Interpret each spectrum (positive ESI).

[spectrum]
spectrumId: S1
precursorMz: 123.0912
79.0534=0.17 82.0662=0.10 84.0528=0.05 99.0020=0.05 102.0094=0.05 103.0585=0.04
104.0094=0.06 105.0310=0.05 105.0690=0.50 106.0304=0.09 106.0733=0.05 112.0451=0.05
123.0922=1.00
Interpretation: Likely formula C7H10N2 ([M+H]+, ion C7H11N2+). Eluted at 1.8 min.

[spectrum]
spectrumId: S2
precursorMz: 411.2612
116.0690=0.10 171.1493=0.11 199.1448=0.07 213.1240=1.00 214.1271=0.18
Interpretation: [M+H]+ of C20H34N4O5; probably CC(C)C(N)C(=O)NC(C(=O)N1CCCC1C(=O)N1CCCC1C(=O)O)C(C)C or a near isomer. Eluted at 1.8 min.
Chance of each structure for C20H34N4O5 [M+H]+: CC(C)C(N)C(=O)NC(C(=O)N1CCCC1C(=O)N1CCCC1C(=O)O)C(C)C (75%); something else (25%)
Peak assignments: 213.1240: C10H17N2O3+; 199.1448: C10H19N2O2+; 171.1493: C9H19N2O+

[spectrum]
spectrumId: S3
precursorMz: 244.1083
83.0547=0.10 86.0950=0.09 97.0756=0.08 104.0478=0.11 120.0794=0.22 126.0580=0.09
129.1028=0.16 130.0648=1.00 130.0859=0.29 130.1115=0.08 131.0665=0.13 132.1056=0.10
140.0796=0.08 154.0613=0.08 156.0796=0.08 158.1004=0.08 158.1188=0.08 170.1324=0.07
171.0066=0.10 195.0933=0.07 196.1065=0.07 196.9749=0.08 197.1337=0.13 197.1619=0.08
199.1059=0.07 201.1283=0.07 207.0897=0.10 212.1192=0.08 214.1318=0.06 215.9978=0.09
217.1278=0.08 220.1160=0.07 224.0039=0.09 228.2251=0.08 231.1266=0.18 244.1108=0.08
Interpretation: Best ion formula, uncertain: C13H14N3O2+. Eluted at 1.8 min.
Peak assignments: 156.0796: C11H10N+ loss of C2H4N2O2; 154.0613: C6H8N3O2+ loss of C7H6; 130.0648: C9H8N+; 120.0794: C8H10N+; 104.0478: C7H6N+; 97.0756: C5H9N2+

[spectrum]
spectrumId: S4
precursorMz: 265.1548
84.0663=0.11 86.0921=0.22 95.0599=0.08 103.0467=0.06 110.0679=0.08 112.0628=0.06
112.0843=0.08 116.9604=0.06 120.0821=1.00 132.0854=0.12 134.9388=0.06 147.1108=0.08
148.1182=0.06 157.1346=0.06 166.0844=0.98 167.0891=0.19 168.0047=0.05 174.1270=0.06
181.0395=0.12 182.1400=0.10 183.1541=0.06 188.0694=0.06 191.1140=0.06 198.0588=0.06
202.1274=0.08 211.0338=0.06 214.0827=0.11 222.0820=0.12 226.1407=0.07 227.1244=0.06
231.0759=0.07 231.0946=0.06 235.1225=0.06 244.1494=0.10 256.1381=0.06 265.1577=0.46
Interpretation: Likely formula C14H20N2O3 ([M+H]+, ion C14H21N2O3+). This scan alone may not settle the call. Eluted at 1.9 min.
Peak assignments: 188.0694: C11H10NO2+ loss of C3H11NO; 174.1270: C12H16N+ loss of C2H5NO3; 166.0844: C9H12NO2+ loss of C5H9NO; 157.1346: C8H17N2O+; 147.1108: C6H15N2O2+; 120.0821: C8H10N+; 95.0599: C5H7N2+

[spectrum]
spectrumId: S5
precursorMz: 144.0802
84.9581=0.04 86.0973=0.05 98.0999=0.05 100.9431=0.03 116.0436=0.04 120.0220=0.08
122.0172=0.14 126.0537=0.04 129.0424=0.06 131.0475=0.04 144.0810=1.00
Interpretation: Best ion formula, uncertain: C10H10N+. This scan alone may not settle the call. Eluted at 1.5 min.

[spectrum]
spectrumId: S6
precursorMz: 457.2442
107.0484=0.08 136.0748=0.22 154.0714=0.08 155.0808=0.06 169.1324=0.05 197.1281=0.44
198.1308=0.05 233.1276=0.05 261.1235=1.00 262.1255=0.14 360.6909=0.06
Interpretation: Tentatively Mabetailiamide, CC(C)C1NC(=O)C2CCCN2C(=O)C(Cc2ccc(O)cc2)NC(=O)C2CCCN2C1=O or a related isomer (C24H32N4O5, [M+H]+). Eluted at 1.6 min.
Chance of each structure for C24H32N4O5 [M+H]+: Mabetailiamide, CC(C)C1NC(=O)C2CCCN2C(=O)C(Cc2ccc(O)cc2)NC(=O)C2CCCN2C1=O (59%); something else (41%)
Peak assignments: 261.1235: C14H17N2O3+; 233.1276: C13H17N2O2+; 197.1281: C10H17N2O2+; 169.1324: C9H17N2O+; 155.0808: C7H11N2O2+; 154.0714: C4H12NO5+; 136.0748: C8H10NO+; 107.0484: C7H7O+

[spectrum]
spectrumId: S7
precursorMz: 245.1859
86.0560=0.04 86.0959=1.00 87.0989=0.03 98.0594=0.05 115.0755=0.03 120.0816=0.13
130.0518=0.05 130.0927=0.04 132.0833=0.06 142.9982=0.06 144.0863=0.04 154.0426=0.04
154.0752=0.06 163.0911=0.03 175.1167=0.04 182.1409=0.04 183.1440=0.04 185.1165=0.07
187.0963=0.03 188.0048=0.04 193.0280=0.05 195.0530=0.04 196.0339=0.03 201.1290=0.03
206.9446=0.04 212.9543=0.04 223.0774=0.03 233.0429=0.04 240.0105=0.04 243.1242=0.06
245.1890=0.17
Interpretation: Likely formula C12H24N2O3 ([M+H]+, ion C12H25N2O3+). Eluted at 1.7 min.
Chance of each structure for C12H24N2O3 [M+H]+: Leucylleucine, CC(C)CC(N)C(=O)NC(CC(C)C)C(=O)O (21%); H-Leu-Ile-OH, CCC(C)C(NC(=O)C(N)CC(C)C)C(=O)O (4%); something else (75%)
Peak assignments: 185.1165: C10H17O3+ loss of C2H8N2; 120.0816: C8H10N+; 98.0594: C5H8NO+; 86.0959: C5H12N+

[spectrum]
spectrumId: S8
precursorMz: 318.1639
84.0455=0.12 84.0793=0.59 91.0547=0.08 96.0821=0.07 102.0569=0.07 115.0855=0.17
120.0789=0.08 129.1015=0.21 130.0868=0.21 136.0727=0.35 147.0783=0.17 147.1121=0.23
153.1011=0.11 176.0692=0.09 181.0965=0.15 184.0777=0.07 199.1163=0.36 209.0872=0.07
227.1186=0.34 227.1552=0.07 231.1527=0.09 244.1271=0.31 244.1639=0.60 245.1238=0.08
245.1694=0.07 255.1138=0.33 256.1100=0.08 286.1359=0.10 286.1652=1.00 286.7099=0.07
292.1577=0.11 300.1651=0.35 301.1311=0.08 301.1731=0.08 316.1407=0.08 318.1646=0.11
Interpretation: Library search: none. No formula scored well. Losses from the precursor: C2H2O3 to 244.1639, C8H13NO5 to 115.0855. Small ions: 115.0855 C5H11N2O+, 96.0821 C6H10N+, 91.0547 C7H7+, 84.0793 C5H10N+, 84.0455 C4H6NO+. Often a marker: 84.0793 (lysine or pipecolate immonium); isomers are possible. Eluted at 1.9 min.

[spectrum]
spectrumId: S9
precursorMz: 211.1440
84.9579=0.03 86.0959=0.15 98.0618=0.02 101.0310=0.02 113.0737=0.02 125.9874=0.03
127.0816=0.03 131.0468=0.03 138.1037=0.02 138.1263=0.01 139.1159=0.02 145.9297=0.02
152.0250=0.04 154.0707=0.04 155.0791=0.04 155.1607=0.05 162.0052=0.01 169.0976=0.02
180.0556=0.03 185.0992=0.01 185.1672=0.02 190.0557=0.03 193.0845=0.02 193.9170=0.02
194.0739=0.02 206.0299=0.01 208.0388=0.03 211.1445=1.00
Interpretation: The ion is C11H19N2O2+. This scan alone may not settle the call. Eluted at 1.7 min.

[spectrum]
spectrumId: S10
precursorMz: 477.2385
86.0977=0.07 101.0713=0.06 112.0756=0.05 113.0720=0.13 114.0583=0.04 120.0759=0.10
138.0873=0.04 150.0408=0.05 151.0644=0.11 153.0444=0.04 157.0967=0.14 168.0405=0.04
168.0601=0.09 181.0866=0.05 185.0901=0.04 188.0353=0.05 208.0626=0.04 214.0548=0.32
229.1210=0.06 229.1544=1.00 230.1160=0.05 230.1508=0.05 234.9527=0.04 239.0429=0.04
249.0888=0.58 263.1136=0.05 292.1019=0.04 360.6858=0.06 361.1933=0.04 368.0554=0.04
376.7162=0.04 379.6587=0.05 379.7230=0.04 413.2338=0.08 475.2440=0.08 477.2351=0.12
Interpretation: Likely formula C20H36N4O7S ([M+H]+, ion C20H37N4O7S+). This scan alone may not settle the call. Eluted at 1.9 min.
Chance of each structure for C20H36N4O7S [M+H]+: CCC(C)C(NC(=O)C1CCCN1C(=O)C(CCS(C)=O)NC(=O)C(N)C(C)O)C(=O)O (in silico) (7%); CC(C)CC(NC(=O)C1CCCN1C(=O)C(CCS(C)=O)NC(=O)C(N)C(C)O)C(=O)O (in silico) (3%); something else (90%)
Peak assignments: 477.2351: C20H37N4O7S+ (precursor); 263.1136: C11H19O7+; 230.1160: C14H16NO2+; 229.1544: C11H21N2O3+; 229.1210: C15H17O2+; 185.0901: C8H13N2O3+; 181.0866: C10H13O3+; 157.0967: C7H13N2O2+; 150.0408: C4H8NO5+; 120.0759: C3H10N3O2+; 113.0720: C5H9N2O+; 112.0756: C6H10NO+; 101.0713: C4H9N2O+; 86.0977: C5H12N+

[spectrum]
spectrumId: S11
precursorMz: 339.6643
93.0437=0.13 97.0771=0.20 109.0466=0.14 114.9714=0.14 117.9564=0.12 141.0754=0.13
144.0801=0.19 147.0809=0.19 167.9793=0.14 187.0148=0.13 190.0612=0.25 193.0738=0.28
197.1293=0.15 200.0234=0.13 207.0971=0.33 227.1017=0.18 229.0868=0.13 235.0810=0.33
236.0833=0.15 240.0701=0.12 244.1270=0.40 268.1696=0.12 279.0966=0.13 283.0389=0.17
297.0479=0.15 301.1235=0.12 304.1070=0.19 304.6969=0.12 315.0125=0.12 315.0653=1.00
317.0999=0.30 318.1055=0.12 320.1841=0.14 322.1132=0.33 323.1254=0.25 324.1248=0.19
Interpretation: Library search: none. No formula scored well. Small ions: 97.0771 C5H9N2+. Eluted at 1.7 min.

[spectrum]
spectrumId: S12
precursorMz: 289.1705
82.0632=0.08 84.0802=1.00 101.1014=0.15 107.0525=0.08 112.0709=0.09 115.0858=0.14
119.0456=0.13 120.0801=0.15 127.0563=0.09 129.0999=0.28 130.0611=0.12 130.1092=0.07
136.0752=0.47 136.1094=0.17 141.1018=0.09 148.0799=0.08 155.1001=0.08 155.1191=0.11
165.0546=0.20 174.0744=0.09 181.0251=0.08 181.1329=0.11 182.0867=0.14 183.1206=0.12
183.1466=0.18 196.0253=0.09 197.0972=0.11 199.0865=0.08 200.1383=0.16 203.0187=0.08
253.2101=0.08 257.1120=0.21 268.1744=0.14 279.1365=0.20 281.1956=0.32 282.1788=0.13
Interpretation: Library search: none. No formula scored well. Small ions: 155.1191 C8H15N2O+, 115.0858 C5H11N2O+, 84.0802 C5H10N+. Often a marker: 84.0802 (lysine or pipecolate immonium); isomers are possible. Eluted at 1.7 min.

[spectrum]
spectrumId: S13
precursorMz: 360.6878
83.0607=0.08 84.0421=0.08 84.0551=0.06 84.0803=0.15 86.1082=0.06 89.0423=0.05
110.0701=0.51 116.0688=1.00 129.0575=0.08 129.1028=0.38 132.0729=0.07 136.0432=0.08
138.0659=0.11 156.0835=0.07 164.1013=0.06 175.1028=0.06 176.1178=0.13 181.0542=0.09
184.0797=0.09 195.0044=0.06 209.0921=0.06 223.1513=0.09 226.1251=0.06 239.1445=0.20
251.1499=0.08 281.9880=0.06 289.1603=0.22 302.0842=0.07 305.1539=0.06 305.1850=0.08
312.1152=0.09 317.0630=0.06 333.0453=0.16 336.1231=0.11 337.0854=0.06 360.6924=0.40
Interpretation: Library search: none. No formula scored well. Small ions: 116.0688 C5H10NO2+, 84.0803 C5H10N+, 83.0607 C4H7N2+. Eluted at 1.5 min.

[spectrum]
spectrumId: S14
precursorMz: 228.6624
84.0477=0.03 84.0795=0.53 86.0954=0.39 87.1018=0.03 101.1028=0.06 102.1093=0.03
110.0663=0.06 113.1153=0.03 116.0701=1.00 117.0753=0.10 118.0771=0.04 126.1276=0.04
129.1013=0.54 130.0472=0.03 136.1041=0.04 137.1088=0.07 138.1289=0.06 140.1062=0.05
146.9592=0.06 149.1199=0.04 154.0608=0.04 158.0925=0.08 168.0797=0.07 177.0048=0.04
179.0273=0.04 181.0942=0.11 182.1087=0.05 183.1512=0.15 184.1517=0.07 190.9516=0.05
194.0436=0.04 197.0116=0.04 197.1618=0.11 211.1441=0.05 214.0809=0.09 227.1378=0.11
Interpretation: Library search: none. No formula scored well. Eluted at 1.9 min.

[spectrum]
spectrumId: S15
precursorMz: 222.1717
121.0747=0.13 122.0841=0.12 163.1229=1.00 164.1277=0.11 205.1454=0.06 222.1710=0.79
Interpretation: Likely formula C11H19N5 ([M+H]+, ion C11H20N5+). This scan alone may not settle the call. Eluted at 1.9 min.
Peak assignments: 222.1710: C11H20N5+ (precursor); 205.1454: C11H17N4+ loss of NH3; 163.1229: C10H15N2+ loss of CH5N3; 121.0747: C7H9N2+

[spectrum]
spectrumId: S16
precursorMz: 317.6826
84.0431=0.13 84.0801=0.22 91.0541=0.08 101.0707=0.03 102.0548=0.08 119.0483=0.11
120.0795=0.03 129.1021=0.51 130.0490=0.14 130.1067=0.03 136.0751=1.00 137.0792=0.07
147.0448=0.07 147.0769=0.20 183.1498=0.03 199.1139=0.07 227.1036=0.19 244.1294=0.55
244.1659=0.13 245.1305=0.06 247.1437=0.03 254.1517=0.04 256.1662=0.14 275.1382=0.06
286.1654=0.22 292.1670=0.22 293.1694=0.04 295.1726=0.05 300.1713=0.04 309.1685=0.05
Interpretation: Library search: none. No formula scored well. Small ions: 102.0548 C4H8NO2+, 84.0801 C5H10N+. Often a marker: 84.0801 (lysine or pipecolate immonium); isomers are possible. Eluted at 1.9 min.

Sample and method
Organism: Escherichia coli
Acquired on: maXis 4G
Preparation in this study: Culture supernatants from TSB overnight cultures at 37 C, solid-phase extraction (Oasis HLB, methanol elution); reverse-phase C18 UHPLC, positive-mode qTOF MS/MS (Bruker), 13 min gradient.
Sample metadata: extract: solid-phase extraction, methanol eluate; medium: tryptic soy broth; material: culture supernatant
Data set: AMG Bloom Attack
